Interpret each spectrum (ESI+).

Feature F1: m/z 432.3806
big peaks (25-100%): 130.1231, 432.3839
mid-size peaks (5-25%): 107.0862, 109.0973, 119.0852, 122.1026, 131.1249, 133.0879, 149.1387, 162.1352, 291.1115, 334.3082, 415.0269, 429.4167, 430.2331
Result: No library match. Formula: undetermined. Low-mass fragments fit 149.1387 C5H17N4O+, 107.0862 C8H11+. Retention 10.0 min.

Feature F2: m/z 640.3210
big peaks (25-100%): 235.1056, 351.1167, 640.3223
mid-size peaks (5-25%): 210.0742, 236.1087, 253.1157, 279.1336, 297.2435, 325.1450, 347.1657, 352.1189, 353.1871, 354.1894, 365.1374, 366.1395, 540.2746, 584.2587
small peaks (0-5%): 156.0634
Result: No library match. Tentative formulas, best first: C32H51NO10P+, score 0.08. Losses from the precursor: C4H8 to 584.2587. Retention 8.5 min.

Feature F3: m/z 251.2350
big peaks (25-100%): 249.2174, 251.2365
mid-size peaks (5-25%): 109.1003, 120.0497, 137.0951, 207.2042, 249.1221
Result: Ion formula probably C17H31O+. A better scan would help confirm this. Retention 10.3 min.

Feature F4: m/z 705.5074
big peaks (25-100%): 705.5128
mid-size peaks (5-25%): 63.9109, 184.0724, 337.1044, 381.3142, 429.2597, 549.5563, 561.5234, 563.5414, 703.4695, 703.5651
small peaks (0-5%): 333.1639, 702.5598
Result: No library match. Tentative formulas, best first: C38H74O9P+, score 0.23. Retention 9.9 min.

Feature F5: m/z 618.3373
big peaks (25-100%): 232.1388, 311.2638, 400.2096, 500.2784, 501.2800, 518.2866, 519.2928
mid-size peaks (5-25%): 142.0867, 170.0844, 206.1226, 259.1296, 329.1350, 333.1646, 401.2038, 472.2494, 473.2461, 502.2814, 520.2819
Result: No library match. Tentative formulas, best first: C30H53NO10P+, score 0.13. Retention 8.5 min.

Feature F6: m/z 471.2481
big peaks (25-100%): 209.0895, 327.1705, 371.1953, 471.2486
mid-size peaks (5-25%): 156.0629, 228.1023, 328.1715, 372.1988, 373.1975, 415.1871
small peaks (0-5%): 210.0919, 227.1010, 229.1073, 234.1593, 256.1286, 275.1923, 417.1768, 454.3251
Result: The ion is C22H41NaO7P+. This ion alone may not settle the call. Retention 7.4 min.

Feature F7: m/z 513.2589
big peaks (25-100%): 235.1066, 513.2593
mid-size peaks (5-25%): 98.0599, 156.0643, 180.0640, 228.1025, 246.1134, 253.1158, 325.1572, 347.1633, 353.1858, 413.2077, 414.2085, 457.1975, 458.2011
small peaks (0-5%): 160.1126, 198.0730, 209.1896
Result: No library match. Tentative formulas, best first: C28H37N2O7+, score 0.09. Losses from the precursor: C4H8 to 457.1975. Low-mass fragments fit 160.1126 C11H14N+. Retention 8.1 min.

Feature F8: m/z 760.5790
big peaks (25-100%): 184.0739 [C5H15NO4P+], 760.5842 [C42H83NO8P+ (precursor)]
mid-size peaks (5-25%): 120.9648, 185.0776, 298.2501, 339.2889 [C21H39O3+], 486.3534 [C23H53NO7P+], 487.3565 [C27H52O5P+], 577.5504, 647.4483, 648.4390, 758.5682
small peaks (0-5%): 125.0920, 151.1551, 385.2835, 700.4650, 728.5623 [C41H79NO7P+ (loss of CH4O)], 758.4913
Result: Probably PC 34:1, C42H82NO8P, as [M+H]+. Retention 10.6 min.

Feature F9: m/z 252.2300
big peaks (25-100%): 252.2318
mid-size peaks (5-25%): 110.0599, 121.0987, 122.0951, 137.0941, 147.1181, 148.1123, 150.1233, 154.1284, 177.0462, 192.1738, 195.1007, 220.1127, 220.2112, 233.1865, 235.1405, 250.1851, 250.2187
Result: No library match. Formula: undetermined. Retention 6.8 min.

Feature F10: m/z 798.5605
big peaks (25-100%): 184.0738 [C5H15NO4P+]
mid-size peaks (5-25%): 90.1007, 124.9995 [C2H6O4P+], 185.0746, 187.0869, 336.2343 [C23H30NO+], 413.2649 [C19H42O7P+], 431.2916 [C23H44O5P+], 474.3557, 549.4861 [C35H65O4+], 611.5295, 613.5504, 615.5676, 794.6141, 795.5669, 795.6133, 796.5742, 796.6138
Result: Likely formula C44H80NO9P ([M+H]+, ion C44H81NO9P+). Retention 10.4 min.

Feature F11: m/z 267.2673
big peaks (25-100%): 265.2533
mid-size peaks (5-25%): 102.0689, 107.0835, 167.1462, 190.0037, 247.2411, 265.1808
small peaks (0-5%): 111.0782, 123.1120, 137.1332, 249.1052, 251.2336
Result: Ion formula probably C18H35O+. A better scan would help confirm this. Retention 9.9 min.

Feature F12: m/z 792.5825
big peaks (25-100%): 184.0739 [C5H15NO4P+]
mid-size peaks (5-25%): 168.0785 [C5H15NO3P+], 185.0777, 792.5874 [C46H83NO7P+ (precursor)]
small peaks (0-5%): 89.0991, 111.8887, 124.9999 [C2H6O4P+], 137.9844, 152.9719, 429.3291, 465.3354, 605.5675, 613.5536, 753.7247, 789.5605, 789.6428, 790.5607, 790.6262
Result: Probably PC O-38:6, C46H82NO7P, as [M+H]+. Retention 10.1 min.

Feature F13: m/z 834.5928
big peaks (25-100%): 184.0737 [C5H15NO4P+], 834.5974 [C48H85NO8P+ (precursor)]
mid-size peaks (5-25%): 185.0748, 454.3676, 550.3588, 648.5863, 651.5466, 831.5482, 832.6018, 832.6750
Result: Probably PC 40:6, C48H84NO8P, as [M+H]+. A better scan would help confirm this. Retention 10.1 min.

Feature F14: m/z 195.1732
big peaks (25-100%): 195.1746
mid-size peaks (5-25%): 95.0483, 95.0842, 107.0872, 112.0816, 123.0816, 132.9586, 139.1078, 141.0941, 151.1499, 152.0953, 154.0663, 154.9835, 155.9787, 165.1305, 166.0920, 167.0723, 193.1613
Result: Ion formula probably C13H23O+. A better scan would help confirm this. Retention 7.3 min.

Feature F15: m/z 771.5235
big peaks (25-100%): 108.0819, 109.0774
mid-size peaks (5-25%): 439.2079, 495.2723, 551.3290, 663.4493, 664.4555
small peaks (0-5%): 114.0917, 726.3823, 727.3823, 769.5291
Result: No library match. Formula: undetermined. Low-mass fragments fit 109.0774 C6H9N2+, 108.0819 C7H10N+. Retention 12.8 min.

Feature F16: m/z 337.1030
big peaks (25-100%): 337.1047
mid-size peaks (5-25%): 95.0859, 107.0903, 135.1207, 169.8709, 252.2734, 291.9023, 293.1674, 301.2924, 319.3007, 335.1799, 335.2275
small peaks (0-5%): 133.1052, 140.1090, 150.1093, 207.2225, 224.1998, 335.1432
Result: Ion formula probably C18H18NaO5+. This spectrum alone may not be enough to confirm it. Retention 10.1 min.

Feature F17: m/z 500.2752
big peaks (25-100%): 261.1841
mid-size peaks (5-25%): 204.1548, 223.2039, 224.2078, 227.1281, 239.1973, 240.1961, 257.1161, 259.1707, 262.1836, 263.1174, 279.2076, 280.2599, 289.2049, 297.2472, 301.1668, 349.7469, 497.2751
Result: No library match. Tentative formulas, best first: C23H44NNaO7P+, score 0.11. Retention 8.5 min.

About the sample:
Organism or sample type: Tunicata
MS platform: Bruker Maxis qTOF
Preparation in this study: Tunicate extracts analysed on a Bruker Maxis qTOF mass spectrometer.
Setting: South Africa marine collection
Material: tunicate extract
Method: Bruker Maxis qTOF
Title: South African Tunicate Collection
Keywords: Tunicates
